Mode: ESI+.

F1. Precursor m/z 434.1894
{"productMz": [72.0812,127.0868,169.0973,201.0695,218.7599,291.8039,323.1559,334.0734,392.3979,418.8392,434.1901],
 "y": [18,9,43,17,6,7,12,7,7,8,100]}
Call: Tentative composition C17H32N5O4S2+. Estimated probability 0.64. Observed at 0.4 min.
Assigned peaks: 434.1901 = C17H32N5O4S2+ precursor; 169.0973 = C8H13N2O2+; 127.0868 = C6H11N2O+; 72.0812 = C4H10N+

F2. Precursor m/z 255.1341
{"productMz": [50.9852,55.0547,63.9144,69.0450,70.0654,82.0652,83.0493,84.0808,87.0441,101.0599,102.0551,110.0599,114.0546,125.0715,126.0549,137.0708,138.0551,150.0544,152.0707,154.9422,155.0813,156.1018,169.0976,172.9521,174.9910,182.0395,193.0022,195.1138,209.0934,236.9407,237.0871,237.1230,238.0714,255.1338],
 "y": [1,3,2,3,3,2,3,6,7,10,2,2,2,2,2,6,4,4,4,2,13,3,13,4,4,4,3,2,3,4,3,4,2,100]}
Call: The ion is C12H19N2O4+. This scan alone may not settle the call. Estimated probability 0.95. Observed at 0.4 min.
Assigned peaks: 255.1338 = C12H19N2O4+ precursor; 237.1230 = C12H17N2O3+; 195.1138 = C10H15N2O2+; 169.0976 = C8H13N2O2+; 156.1018 = C8H14NO2+; 155.0813 = C7H11N2O2+; 152.0707 = C8H10NO2+; 150.0544 = C8H8NO2+; 138.0551 = C7H8NO2+; 137.0708 = C7H9N2O+; 126.0549 = C6H8NO2+; 125.0715 = C6H9N2O+; 114.0546 = C5H8NO2+; 110.0599 = C6H8NO+; 102.0551 = C4H8NO2+; 101.0599 = C5H9O2+; 87.0441 = C4H7O2+; 84.0808 = C5H10N+; 83.0493 = C5H7O+; 82.0652 = C5H8N+; 70.0654 = C4H8N+; 69.0450 = C3H5N2+; 55.0547 = C4H7+

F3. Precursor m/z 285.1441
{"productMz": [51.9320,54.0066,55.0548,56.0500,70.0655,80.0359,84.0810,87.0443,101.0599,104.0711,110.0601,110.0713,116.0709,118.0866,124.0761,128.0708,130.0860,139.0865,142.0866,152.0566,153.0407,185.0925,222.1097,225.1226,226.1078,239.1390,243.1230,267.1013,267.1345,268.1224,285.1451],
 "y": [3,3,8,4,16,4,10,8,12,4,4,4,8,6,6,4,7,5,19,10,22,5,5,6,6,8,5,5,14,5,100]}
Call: Tentative composition C13H21N2O5+. Class: Carboxylic acids and derivatives. This scan alone may not settle the call. Estimated probability 0.77. Observed at 0.4 min.
Assigned peaks: 285.1451 = C13H21N2O5+ precursor; 267.1345 = C13H19N2O4+; 243.1230 = C12H19O5+; 239.1390 = C12H19N2O3+; 226.1078 = C11H16NO4+; 225.1226 = C11H17N2O3+; 185.0925 = C8H13N2O3+; 142.0866 = C7H12NO2+; 139.0865 = C7H11N2O+; 130.0860 = C6H12NO2+; 128.0708 = C6H10NO2+; 124.0761 = C7H10NO+; 118.0866 = C5H12NO2+; 116.0709 = C5H10NO2+; 110.0601 = C6H8NO+; 104.0711 = C4H10NO2+; 101.0599 = C5H9O2+; 87.0443 = C4H7O2+; 84.0810 = C5H10N+; 70.0655 = C4H8N+; 56.0500 = C3H6N+; 55.0548 = C4H7+

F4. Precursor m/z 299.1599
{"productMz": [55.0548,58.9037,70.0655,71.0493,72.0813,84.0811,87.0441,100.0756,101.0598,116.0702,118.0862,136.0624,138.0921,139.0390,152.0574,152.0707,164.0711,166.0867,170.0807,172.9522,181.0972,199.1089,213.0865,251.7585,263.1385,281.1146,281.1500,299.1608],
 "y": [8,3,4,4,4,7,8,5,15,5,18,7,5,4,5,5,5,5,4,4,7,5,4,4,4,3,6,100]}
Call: Tentative composition C14H23N2O5+. Estimated probability 0.82. Observed at 0.4 min.
Assigned peaks: 299.1608 = C14H23N2O5+ precursor; 281.1500 = C14H21N2O4+; 263.1385 = C14H19N2O3+; 213.0865 = C9H13N2O4+; 181.0972 = C9H13N2O2+; 170.0807 = C8H12NO3+; 166.0867 = C9H12NO2+; 164.0711 = C9H10NO2+; 152.0707 = C8H10NO2+; 152.0574 = C7H8N2O2+•; 139.0390 = C7H7O3+; 138.0921 = C8H12NO+; 136.0624 = C7H8N2O+•; 118.0862 = C5H12NO2+; 116.0702 = C5H10NO2+; 101.0598 = C5H9O2+; 100.0756 = C5H10NO+; 87.0441 = C4H7O2+; 84.0811 = C5H10N+; 72.0813 = C4H10N+; 71.0493 = C4H7O+; 70.0655 = C4H8N+; 55.0548 = C4H7+

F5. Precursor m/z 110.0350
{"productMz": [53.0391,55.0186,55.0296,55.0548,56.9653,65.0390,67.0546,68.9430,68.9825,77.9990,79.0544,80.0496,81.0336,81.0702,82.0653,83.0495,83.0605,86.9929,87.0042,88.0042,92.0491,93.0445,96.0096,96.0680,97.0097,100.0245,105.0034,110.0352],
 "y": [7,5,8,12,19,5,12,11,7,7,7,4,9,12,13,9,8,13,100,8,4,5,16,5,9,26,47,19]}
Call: The ion is C4H4N3O+. May be an in-source fragment. Much of the strong signal is not assigned to this ion. Observed at 0.4 min.

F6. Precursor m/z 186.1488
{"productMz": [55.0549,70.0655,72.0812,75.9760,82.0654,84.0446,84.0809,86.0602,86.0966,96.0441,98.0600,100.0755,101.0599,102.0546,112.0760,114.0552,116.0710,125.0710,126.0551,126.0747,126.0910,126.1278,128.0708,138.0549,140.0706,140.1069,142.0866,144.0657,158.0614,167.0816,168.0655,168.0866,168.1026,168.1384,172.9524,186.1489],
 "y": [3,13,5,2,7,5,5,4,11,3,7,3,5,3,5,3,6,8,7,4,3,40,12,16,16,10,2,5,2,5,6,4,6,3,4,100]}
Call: Likely formula C10H19NO2 ([M+H]+, ion C10H20NO2+). Estimated probability 0.80. Observed at 0.4 min.
Structure candidates for C10H19NO2 [M+H]+, most likely first: methyl 2-methyl-2-piperidin-1-ylpropanoate, COC(=O)C(C)(C)N1CCCCC1 (0.10); not listed (0.90)
Assigned peaks: 186.1489 = C10H20NO2+ precursor; 168.1384 = C10H18NO+; 142.0866 = C7H12NO2+; 140.1069 = C8H14NO+; 128.0708 = C6H10NO2+; 126.1278 = C8H16N+; 126.0910 = C7H12NO+; 116.0710 = C5H10NO2+; 114.0552 = C5H8NO2+; 112.0760 = C6H10NO+; 102.0546 = C4H8NO2+; 101.0599 = C5H9O2+; 100.0755 = C5H10NO+; 98.0600 = C5H8NO+; 96.0441 = C5H6NO+; 86.0966 = C5H12N+; 86.0602 = C4H8NO+; 84.0809 = C5H10N+; 84.0446 = C4H6NO+; 82.0654 = C5H8N+; 72.0812 = C4H10N+; 70.0655 = C4H8N+; 55.0549 = C4H7+

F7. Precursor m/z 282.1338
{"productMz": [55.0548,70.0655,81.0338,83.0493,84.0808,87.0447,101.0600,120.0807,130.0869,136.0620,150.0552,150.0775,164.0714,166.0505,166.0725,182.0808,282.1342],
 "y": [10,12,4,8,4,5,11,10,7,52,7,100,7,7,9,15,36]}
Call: Tentative composition C14H20NO5+. This ion alone may not settle the call. Observed at 0.5 min.

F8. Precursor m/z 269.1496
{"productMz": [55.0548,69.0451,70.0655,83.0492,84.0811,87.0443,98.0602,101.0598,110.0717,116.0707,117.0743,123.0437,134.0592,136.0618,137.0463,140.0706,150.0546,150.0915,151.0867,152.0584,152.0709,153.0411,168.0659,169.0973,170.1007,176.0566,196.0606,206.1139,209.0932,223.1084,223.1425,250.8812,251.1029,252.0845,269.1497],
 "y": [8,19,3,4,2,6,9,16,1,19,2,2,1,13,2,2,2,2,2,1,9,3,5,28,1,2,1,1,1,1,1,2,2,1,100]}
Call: Tentative composition C13H21N2O4+. This scan alone may not settle the call. Estimated probability 0.79. Observed at 0.5 min.
Assigned peaks: 269.1497 = C13H21N2O4+ precursor; 223.1084 = C11H15N2O3+; 196.0606 = C9H10NO4+; 169.0973 = C8H13N2O2+; 168.0659 = C8H10NO3+; 152.0709 = C8H10NO2+; 151.0867 = C8H11N2O+; 150.0915 = C9H12NO+; 150.0546 = C8H8NO2+; 140.0706 = C7H10NO2+; 134.0592 = C8H8NO+; 123.0437 = C7H7O2+; 116.0707 = C5H10NO2+; 101.0598 = C5H9O2+; 98.0602 = C5H8NO+; 87.0443 = C4H7O2+; 84.0811 = C5H10N+; 83.0492 = C5H7O+; 70.0655 = C4H8N+; 69.0451 = C3H5N2+; 55.0548 = C4H7+

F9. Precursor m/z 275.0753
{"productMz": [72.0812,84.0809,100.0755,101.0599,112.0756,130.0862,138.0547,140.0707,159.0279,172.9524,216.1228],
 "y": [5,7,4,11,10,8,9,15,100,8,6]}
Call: [M+Na]+ of C10H12N4O4; a weak lead is Deoxyinosine, O=c1[nH]cnc2c1ncn2C1CC(O)C(CO)O1 or something close to it. Class: Purine nucleosides. Estimated probability 0.61. Observed at 0.5 min.
Structure candidates for C10H12N4O4 [M+Na]+, most likely first: Deoxyinosine, O=c1[nH]cnc2c1ncn2C1CC(O)C(CO)O1 (0.47); not listed (0.53)
Assigned peaks: 159.0279 = C5H4N4NaO+; 140.0707 = C7H10NO2+; 138.0547 = C7H8NO2+; 112.0756 = C6H10NO+; 101.0599 = C5H9O2+; 100.0755 = C5H10NO+; 84.0809 = C5H10N+; 72.0812 = C4H10N+

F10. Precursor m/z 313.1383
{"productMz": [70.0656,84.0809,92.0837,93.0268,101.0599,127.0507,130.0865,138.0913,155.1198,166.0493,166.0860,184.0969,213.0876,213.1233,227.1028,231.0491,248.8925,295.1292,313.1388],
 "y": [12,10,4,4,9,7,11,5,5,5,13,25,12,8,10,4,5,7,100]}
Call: Tentative composition C14H21N2O6+. This scan alone may not settle the call. Estimated probability 0.66. Observed at 0.5 min.
Structure candidates for C14H20N2O6 [M+H]+, most likely first: CC(C)(C)OC(=O)N1CCCC1C(=O)ON1C(=O)CCC1=O (0.10); not listed (0.90)
Assigned peaks: 313.1388 = C14H21N2O6+ precursor; 295.1292 = C14H19N2O5+; 227.1028 = C10H15N2O4+; 213.1233 = C10H17N2O3+; 213.0876 = C9H13N2O4+; 184.0969 = C9H14NO3+; 166.0860 = C9H12NO2+; 166.0493 = C8H8NO3+; 138.0913 = C8H12NO+; 130.0865 = C6H12NO2+; 127.0507 = C5H7N2O2+; 101.0599 = C5H9O2+; 84.0809 = C5H10N+; 70.0656 = C4H8N+

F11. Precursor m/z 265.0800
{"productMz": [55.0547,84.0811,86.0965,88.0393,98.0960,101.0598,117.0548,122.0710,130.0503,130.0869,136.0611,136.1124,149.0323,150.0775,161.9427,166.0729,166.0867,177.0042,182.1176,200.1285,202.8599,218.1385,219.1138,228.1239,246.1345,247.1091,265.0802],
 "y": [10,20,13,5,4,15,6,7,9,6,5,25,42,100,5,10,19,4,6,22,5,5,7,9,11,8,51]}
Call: The ion is C10H14N2NaO5+. Class: Pyrimidine nucleosides. Estimated probability 0.98. Observed at 0.5 min.
Assigned peaks: 265.0802 = C10H14N2NaO5+ precursor; 166.0867 = C9H12NO2+; 166.0729 = C8H10N2O2+•; 149.0323 = C5H6N2NaO2+; 136.0611 = C4H10NO4+; 130.0869 = C6H12NO2+; 130.0503 = C5H8NO3+; 117.0548 = C5H9O3+; 101.0598 = C5H9O2+; 98.0960 = C6H12N+; 88.0393 = C3H6NO2+; 86.0965 = C5H12N+; 84.0811 = C5H10N+; 55.0547 = C4H7+

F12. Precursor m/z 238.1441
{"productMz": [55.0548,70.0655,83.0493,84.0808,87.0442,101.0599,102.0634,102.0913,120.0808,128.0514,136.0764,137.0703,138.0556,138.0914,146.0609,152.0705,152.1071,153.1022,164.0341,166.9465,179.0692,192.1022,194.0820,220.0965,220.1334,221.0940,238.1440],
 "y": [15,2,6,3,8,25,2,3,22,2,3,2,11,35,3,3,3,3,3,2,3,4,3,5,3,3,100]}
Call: Likely formula C13H19NO3 ([M+H]+, ion C13H20NO3+). Estimated probability 0.70. Observed at 0.5 min.
Structure candidates for C13H19NO3 [M+H]+, most likely first: 7-Angelylretronecine, CC=C(C)C(=O)OC1CCN2CC=C(CO)C12 (0.38); CC=C(C)C(=O)OCC1=CCN2CCC(O)C12 (0.07); CC=C(C)C(=O)OCC1=CCN2CC(O)CC12 (0.06); CC=C(C)C(=O)OC1CC2C(CO)=CCN2C1 (0.05); not listed (0.44)
Assigned peaks: 238.1440 = C13H20NO3+ precursor; 220.1334 = C13H18NO2+; 194.0820 = C10H12NO3+; 192.1022 = C11H14NO2+; 152.1071 = C9H14NO+; 152.0705 = C8H10NO2+; 138.0914 = C8H12NO+; 138.0556 = C7H8NO2+; 136.0764 = C8H10NO+; 120.0808 = C8H10N+; 102.0913 = C5H12NO+; 101.0599 = C5H9O2+; 87.0442 = C4H7O2+; 84.0808 = C5H10N+; 83.0493 = C5H7O+; 70.0655 = C4H8N+; 55.0548 = C4H7+

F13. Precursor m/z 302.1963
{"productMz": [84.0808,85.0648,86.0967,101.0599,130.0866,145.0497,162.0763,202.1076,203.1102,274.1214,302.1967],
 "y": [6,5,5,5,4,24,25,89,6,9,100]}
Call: [M+H]+ of C15H27NO5, probably CC1(C)CC(O)CC(C)(C)N1CCOC(=O)CCC(=O)O. Estimated probability 0.71. Observed at 0.5 min.
Structure candidates for C15H27NO5 [M+H]+, most likely first: CC1(C)CC(O)CC(C)(C)N1CCOC(=O)CCC(=O)O (0.71); not listed (0.29)
Assigned peaks: 302.1967 = C15H28NO5+ precursor; 202.1076 = C9H16NO4+; 162.0763 = C6H12NO4+; 145.0497 = C6H9O4+ from *CCOC(=O)CCC(=O)O; 130.0866 = C6H12NO2+; 101.0599 = C5H9O2+; 86.0967 = C5H12N+; 85.0648 = C5H9O+; 84.0808 = C5H10N+ tetrahydropyridinium (piperidine type)

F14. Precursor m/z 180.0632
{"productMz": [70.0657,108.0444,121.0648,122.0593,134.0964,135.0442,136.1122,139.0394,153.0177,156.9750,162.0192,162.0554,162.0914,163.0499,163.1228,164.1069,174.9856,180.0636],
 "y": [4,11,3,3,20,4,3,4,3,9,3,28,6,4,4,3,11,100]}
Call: The ion is C7H11NNaO3+. This ion alone may not settle the call. Observed at 0.5 min.

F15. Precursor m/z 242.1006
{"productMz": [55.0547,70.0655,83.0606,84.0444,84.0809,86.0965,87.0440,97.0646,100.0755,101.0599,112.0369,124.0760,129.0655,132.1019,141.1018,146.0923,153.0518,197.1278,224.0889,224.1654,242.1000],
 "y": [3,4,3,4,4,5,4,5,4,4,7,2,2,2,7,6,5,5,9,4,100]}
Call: Tentatively pantothenic acid, CC(C)(CO)C(O)C(=O)NCCC(=O)O (C9H17NO5, [M+Na]+). Estimated probability 0.59. Observed at 0.5 min.
Structure candidates for C9H17NO5 [M+Na]+, most likely first: pantothenic acid, CC(C)(CO)C(O)C(=O)NCCC(=O)O (0.59); not listed (0.41)
Assigned peaks: 242.1000 = C9H17NNaO5+ precursor; 224.0889 = C9H15NNaO4+; 153.0518 = C6H10NaO3+; 132.1019 = C6H14NO2+; 124.0760 = C7H10NO+; 112.0369 = C3H7NNaO2+; 101.0599 = C5H9O2+; 100.0755 = C5H10NO+; 97.0646 = C6H9O+; 87.0440 = C4H7O2+; 86.0965 = C5H12N+; 84.0809 = C5H10N+; 84.0444 = C4H6NO+; 70.0655 = C4H8N+; 55.0547 = C4H7+

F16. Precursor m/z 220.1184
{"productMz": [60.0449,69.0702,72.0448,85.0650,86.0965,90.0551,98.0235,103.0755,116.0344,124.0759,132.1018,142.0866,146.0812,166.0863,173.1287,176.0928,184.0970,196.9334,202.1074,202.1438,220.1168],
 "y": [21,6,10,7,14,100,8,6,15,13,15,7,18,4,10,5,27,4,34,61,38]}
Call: [M+H]+ of C9H17NO5, probably pantothenic acid, CC(C)(CO)C(O)C(=O)NCCC(=O)O. Estimated probability 0.83. Observed at 0.5 min.
Structure candidates for C9H17NO5 [M+H]+, most likely first: pantothenic acid, CC(C)(CO)C(O)C(=O)NCCC(=O)O (0.83); not listed (0.17)
Assigned peaks: 220.1168 = C9H18NO5+ precursor; 202.1074 = C9H16NO4+; 184.0970 = C9H14NO3+; 166.0863 = C9H12NO2+; 146.0812 = C6H12NO3+ from *NC(=O)C(O)C(C)(C)CO; 142.0866 = C7H12NO2+; 132.1018 = C6H14NO2+; 124.0759 = C7H10NO+; 116.0344 = C4H6NO3+ from *C(=O)NCCC(=O)O; 103.0755 = C5H11O2+ from *C(O)C(C)(C)CO; 98.0235 = C4H4NO2+; 90.0551 = C3H8NO2+; 86.0965 = C5H12N+; 85.0650 = C5H9O+; 72.0448 = C3H6NO+; 69.0702 = C5H9+; 60.0449 = C2H6NO+

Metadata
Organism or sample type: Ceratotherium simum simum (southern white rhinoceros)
Acquired on: Q Exactive
Sample metadata: setting: zoo; health: healthy; material: feces; sex: female; latitude and longitude as deposited: 32.88 N, 117.23 W; method: C18 reverse phase, positive ESI, Q Exactive; extract: methanol-water (1:1)
Data set: SD Zoo - Rhino fecal samples 2019
